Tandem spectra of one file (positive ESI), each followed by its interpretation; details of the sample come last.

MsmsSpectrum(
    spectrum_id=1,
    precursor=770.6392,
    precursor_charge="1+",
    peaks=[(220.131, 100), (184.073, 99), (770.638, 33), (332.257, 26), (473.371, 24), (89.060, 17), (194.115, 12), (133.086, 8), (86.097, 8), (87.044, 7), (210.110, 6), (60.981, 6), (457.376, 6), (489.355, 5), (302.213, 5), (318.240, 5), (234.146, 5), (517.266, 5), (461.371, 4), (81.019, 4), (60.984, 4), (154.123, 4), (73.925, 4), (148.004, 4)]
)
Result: Small ions: 89.060 C4H9O2+, 87.044 C4H7O2+, 86.097 C5H12N+. No formula scored well. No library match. RT 7.6 min.

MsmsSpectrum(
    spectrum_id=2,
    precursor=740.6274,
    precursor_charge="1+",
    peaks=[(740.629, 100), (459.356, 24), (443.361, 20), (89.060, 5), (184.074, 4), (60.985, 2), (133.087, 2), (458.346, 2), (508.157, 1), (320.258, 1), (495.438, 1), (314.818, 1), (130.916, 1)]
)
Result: Small ions: 133.087 C6H13O3+, 89.060 C4H9O2+. No formula scored well. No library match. RT 7.6 min.

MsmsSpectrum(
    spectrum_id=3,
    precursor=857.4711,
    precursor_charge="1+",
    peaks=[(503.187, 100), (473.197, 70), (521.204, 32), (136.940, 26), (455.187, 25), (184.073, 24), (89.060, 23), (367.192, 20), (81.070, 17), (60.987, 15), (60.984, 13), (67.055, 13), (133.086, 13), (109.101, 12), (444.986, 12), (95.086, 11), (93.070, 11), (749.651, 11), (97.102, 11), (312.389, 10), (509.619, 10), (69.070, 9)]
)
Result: Ion formula probably C46H75KO10P+. This ion alone may not settle the call. RT 7.6 min.

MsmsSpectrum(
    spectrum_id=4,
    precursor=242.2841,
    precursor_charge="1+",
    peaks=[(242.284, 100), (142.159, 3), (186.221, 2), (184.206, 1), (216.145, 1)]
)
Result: Neutral losses: C4H8 to 186.221. [M]+ of C16H36N; probably Tetrabutylammonium, CCCC[N+](CCCC)(CCCC)CCCC or a near isomer. Likely class: Organonitrogen compounds. RT 7.7 min.
Possible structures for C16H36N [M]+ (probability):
  0.47 Tetrabutylammonium, CCCC[N+](CCCC)(CCCC)CCCC
  0.53 something else

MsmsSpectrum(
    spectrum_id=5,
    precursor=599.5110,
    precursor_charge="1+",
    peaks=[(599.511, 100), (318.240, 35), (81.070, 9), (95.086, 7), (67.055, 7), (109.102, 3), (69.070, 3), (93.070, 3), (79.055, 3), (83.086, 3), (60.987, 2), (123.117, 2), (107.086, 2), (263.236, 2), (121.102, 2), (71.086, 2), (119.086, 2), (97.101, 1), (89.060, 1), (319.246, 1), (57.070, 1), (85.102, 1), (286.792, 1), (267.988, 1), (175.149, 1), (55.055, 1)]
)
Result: Small ions: 95.086 C7H11+, 81.070 C6H9+, 67.055 C5H7+. Ranked ion formulas (unconfirmed): C33H67N4O5+ 0.31. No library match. RT 7.7 min.

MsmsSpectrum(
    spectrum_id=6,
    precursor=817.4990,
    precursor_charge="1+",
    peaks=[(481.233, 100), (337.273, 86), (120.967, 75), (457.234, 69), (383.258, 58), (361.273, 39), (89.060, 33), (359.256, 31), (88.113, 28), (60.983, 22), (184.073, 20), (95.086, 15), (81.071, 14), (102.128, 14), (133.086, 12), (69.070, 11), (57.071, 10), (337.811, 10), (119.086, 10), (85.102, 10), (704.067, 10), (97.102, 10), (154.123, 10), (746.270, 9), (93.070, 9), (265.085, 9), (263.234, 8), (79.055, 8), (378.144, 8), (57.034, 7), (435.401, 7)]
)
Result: Ion formula probably C44H75NaO10P+. RT 7.8 min.

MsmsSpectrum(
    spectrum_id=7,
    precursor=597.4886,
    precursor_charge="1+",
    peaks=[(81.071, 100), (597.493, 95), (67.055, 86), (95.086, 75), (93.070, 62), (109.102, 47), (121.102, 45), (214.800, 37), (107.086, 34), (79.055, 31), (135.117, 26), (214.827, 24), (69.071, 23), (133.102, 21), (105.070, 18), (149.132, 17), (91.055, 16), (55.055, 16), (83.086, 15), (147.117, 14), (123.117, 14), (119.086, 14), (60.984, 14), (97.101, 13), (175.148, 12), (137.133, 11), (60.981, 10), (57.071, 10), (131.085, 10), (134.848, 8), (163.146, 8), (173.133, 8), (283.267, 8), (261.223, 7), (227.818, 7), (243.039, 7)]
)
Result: Ion formula probably C39H65O4+. RT 7.9 min.

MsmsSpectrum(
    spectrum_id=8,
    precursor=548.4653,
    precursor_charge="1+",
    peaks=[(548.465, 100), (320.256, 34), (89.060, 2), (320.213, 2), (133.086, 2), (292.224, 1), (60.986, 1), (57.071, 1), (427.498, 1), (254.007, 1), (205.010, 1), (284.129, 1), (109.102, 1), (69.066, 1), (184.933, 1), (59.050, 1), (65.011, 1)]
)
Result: Likely formula C32H63NO4 ([M+Na]+, ion C32H63NNaO4+). RT 7.9 min.
Possible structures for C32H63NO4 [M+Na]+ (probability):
  0.07 CCCCCCCCCCCCCC(=O)OC(CCCCCCCCCCC)CC(=O)NCCCCO
  0.04 2-(2-tetradecanoyloxyethylamino)ethyl tetradecanoate, CCCCCCCCCCCCCC(=O)OCCNCCOC(=O)CCCCCCCCCCCCC
  0.89 something else

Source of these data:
Organism: Mus musculus
Acquired on: Thermo Q Exactive HF-X Orbitrap
Genotype: wild type
Method: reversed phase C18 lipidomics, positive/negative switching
Strain: C57BL/6J
Extract: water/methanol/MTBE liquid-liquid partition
Material: liver
Sample: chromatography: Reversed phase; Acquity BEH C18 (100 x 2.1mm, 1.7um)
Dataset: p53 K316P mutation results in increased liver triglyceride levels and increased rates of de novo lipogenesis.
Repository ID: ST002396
